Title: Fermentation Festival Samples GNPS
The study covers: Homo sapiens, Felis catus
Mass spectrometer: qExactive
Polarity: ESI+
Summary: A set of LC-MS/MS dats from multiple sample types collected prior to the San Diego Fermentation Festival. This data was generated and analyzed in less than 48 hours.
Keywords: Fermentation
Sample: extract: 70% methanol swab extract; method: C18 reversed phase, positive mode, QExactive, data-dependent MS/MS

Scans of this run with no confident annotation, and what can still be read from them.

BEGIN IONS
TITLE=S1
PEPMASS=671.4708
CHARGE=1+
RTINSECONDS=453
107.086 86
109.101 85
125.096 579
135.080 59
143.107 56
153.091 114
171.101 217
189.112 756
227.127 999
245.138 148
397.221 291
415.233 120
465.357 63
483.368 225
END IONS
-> Fragments with one fitting formula: 171.101 C9H15O3+, 143.107 C8H15O2+, 135.080 C9H11O+, 125.096 C8H13O+, 109.101 C8H13+, 107.086 C8H11+.

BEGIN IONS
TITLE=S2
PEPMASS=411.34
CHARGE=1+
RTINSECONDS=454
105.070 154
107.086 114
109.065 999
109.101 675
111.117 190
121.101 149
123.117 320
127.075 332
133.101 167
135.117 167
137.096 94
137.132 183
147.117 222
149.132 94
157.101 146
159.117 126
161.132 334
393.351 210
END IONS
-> Fragments with one fitting formula: 161.132 C12H17+, 159.117 C12H15+, 157.101 C12H13+, 149.132 C11H17+, 147.117 C11H15+, 137.132 C10H17+, 137.096 C9H13O+, 135.117 C10H15+, 133.101 C10H13+, 127.075 C7H11O2+, 123.117 C9H15+, 111.117 C8H15+, 109.101 C8H13+, 109.065 C7H9O+, 107.086 C8H11+, 105.070 C8H9+.

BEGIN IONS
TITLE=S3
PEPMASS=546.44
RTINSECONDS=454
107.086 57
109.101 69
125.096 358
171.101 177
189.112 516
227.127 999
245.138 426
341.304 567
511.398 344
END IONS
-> Fragments with one fitting formula: 171.101 C9H15O3+, 125.096 C8H13O+, 109.101 C8H13+, 107.086 C8H11+.

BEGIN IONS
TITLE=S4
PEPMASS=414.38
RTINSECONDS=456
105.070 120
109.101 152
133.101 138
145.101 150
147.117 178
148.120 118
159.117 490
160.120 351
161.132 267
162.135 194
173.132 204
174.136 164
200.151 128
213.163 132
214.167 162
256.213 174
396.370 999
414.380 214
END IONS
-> Ion formula C29H49O+; adduct and structure open. Likely class: Steroids and steroid derivatives. The selected precursor is its M+1 isotope peak. Confidence 0.97.

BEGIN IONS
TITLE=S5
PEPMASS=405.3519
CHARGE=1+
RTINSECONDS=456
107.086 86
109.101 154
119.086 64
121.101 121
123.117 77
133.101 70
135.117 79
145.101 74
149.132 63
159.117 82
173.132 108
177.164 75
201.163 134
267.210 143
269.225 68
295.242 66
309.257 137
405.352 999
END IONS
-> Fragments with one fitting formula: 173.132 C13H17+, 159.117 C12H15+, 149.132 C11H17+, 145.101 C11H13+, 135.117 C10H15+, 133.101 C10H13+, 123.117 C9H15+, 119.086 C9H11+, 109.101 C8H13+, 107.086 C8H11+.

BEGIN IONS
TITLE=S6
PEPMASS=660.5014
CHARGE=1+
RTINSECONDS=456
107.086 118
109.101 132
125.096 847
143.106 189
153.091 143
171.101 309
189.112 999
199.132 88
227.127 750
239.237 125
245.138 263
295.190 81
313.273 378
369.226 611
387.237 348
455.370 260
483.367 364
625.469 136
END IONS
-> Fragments with one fitting formula: 171.101 C9H15O3+, 143.106 C8H15O2+, 125.096 C8H13O+, 109.101 C8H13+, 107.086 C8H11+.

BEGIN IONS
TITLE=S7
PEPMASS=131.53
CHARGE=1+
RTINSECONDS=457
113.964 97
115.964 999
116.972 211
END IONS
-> Likely inorganic or metal-containing ion. Confidence 0.80.

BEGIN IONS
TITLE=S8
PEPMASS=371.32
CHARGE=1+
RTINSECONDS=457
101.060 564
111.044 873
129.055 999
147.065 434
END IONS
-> Fragments with one fitting formula: 129.055 C6H9O3+, 111.044 C6H7O2+, 101.060 C5H9O2+.

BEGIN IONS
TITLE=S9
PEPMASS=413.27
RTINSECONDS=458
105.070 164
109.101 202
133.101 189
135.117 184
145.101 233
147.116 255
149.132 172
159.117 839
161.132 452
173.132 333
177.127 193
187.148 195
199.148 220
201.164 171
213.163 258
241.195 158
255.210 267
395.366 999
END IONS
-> Fragments with one fitting formula: 173.132 C13H17+, 161.132 C12H17+, 159.117 C12H15+, 149.132 C11H17+, 147.116 C11H15+, 145.101 C11H13+, 135.117 C10H15+, 133.101 C10H13+, 109.101 C8H13+, 105.070 C8H9+.

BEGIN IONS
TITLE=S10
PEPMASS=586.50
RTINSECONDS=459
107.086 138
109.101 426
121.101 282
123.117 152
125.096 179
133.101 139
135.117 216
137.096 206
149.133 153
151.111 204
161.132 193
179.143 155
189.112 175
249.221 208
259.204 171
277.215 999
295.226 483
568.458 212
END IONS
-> Fragments with one fitting formula: 161.132 C12H17+, 149.133 C11H17+, 137.096 C9H13O+, 135.117 C10H15+, 133.101 C10H13+, 125.096 C8H13O+, 123.117 C9H15+, 109.101 C8H13+, 107.086 C8H11+.

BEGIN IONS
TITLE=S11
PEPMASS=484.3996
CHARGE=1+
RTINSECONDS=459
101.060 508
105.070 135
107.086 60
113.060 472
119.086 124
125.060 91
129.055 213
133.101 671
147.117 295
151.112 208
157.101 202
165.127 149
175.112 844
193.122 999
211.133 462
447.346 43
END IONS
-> Fragments with one fitting formula: 165.127 C11H17O+, 157.101 C12H13+, 151.112 C10H15O+, 147.117 C11H15+, 133.101 C10H13+, 129.055 C6H9O3+, 125.060 C7H9O2+, 119.086 C9H11+, 113.060 C6H9O2+, 107.086 C8H11+, 105.070 C8H9+, 101.060 C5H9O2+.

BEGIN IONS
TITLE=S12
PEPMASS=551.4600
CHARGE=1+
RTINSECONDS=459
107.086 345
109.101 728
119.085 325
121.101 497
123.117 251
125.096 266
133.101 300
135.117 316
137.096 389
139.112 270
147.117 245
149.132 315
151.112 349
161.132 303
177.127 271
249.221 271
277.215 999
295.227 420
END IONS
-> Fragments with one fitting formula: 161.132 C12H17+, 151.112 C10H15O+, 149.132 C11H17+, 147.117 C11H15+, 139.112 C9H15O+, 137.096 C9H13O+, 135.117 C10H15+, 133.101 C10H13+, 125.096 C8H13O+, 123.117 C9H15+, 119.085 C9H11+, 109.101 C8H13+, 107.086 C8H11+.

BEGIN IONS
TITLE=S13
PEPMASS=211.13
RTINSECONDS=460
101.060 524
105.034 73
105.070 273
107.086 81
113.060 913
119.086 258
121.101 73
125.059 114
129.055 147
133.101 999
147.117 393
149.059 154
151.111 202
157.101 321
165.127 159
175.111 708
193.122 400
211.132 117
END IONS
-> Fragments with one fitting formula: 101.060 C5H9O2+.

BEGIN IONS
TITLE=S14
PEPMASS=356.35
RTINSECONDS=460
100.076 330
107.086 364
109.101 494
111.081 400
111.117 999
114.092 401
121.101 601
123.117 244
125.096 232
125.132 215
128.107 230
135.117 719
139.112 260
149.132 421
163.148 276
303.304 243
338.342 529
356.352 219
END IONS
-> Fragments with one fitting formula: 149.132 C11H17+, 139.112 C9H15O+, 135.117 C10H15+, 128.107 C7H14NO+, 125.132 C9H17+, 125.096 C8H13O+, 123.117 C9H15+, 114.092 C6H12NO+, 111.117 C8H15+, 111.081 C7H11O+, 109.101 C8H13+, 107.086 C8H11+, 100.076 C5H10NO+.

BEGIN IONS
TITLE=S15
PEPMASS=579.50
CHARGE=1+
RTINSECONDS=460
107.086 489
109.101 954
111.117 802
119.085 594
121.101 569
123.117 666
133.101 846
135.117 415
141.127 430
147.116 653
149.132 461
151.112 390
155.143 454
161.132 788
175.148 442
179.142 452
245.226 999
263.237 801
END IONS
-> Fragments with one fitting formula: 161.132 C12H17+, 155.143 C10H19O+, 151.112 C10H15O+, 149.132 C11H17+, 147.116 C11H15+, 141.127 C9H17O+, 135.117 C10H15+, 133.101 C10H13+, 123.117 C9H15+, 119.085 C9H11+, 111.117 C8H15+, 109.101 C8H13+, 107.086 C8H11+.

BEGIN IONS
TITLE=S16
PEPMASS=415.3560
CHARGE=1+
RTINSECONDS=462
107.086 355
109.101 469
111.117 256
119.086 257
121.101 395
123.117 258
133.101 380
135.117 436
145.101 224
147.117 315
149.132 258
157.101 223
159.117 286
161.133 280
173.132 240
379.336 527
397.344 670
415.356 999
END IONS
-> Fragments with one fitting formula: 173.132 C13H17+, 161.133 C12H17+, 159.117 C12H15+, 157.101 C12H13+, 149.132 C11H17+, 147.117 C11H15+, 145.101 C11H13+, 135.117 C10H15+, 133.101 C10H13+, 123.117 C9H15+, 119.086 C9H11+, 111.117 C8H15+, 109.101 C8H13+, 107.086 C8H11+.

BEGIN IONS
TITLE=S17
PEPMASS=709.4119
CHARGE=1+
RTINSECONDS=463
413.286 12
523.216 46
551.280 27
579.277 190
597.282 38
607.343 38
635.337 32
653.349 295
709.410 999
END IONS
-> Unassigned.

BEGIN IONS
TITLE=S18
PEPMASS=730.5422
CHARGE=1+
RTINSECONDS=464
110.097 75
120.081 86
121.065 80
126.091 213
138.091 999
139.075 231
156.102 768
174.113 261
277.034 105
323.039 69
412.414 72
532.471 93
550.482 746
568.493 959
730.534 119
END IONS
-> Fragments with one fitting formula: 174.113 C8H16NO3+, 156.102 C8H14NO2+, 138.091 C8H12NO+, 126.091 C7H12NO+, 121.065 C8H9O+, 120.081 C8H10N+, 110.097 C7H12N+.

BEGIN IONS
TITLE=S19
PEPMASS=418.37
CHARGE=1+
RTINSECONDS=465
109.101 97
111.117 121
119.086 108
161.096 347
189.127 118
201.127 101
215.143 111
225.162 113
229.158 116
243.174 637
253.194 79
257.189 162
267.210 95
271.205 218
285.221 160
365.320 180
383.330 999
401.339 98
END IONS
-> Fragments with one fitting formula: 119.086 C9H11+, 111.117 C8H15+, 109.101 C8H13+.

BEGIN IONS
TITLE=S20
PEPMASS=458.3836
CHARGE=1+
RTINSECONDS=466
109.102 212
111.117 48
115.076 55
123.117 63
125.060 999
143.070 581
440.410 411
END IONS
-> Fragments with one fitting formula: 143.070 C7H11O3+, 125.060 C7H9O2+, 123.117 C9H15+, 115.076 C6H11O2+, 109.102 C8H13+.

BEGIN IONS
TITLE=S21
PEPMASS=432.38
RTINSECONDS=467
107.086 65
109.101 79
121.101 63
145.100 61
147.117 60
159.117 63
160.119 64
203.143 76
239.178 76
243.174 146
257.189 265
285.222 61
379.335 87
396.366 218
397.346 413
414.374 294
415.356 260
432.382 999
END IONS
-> Fragments with one fitting formula: 159.117 C12H15+, 147.117 C11H15+, 145.100 C11H13+, 109.101 C8H13+, 107.086 C8H11+.

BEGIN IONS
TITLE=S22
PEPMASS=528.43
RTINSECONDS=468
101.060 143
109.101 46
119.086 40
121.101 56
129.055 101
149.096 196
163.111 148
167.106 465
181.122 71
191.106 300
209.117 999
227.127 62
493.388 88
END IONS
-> Fragments with one fitting formula: 163.111 C11H15O+, 149.096 C10H13O+, 129.055 C6H9O3+, 101.060 C5H9O2+.

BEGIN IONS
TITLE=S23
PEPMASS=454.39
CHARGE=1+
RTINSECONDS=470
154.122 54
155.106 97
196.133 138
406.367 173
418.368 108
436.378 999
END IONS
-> Fragments with one fitting formula: 155.106 C9H15O2+, 154.122 C9H16NO+.

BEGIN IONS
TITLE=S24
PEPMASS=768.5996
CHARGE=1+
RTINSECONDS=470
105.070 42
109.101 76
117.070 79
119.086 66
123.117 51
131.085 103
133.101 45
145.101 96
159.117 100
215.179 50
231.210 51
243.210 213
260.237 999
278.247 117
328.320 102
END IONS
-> Fragments with one fitting formula: 159.117 C12H15+, 145.101 C11H13+, 131.085 C10H11+, 123.117 C9H15+, 119.086 C9H11+, 117.070 C9H9+, 109.101 C8H13+.

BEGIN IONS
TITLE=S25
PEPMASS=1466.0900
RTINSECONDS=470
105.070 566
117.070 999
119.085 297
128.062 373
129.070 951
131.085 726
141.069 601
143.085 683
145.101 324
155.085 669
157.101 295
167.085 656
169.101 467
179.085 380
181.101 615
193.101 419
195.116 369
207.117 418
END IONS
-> Fragments with one fitting formula: 169.101 C13H13+, 157.101 C12H13+, 155.085 C12H11+, 145.101 C11H13+, 143.085 C11H11+, 141.069 C11H9+, 131.085 C10H11+, 129.070 C10H9+, 119.085 C9H11+, 117.070 C9H9+, 105.070 C8H9+.
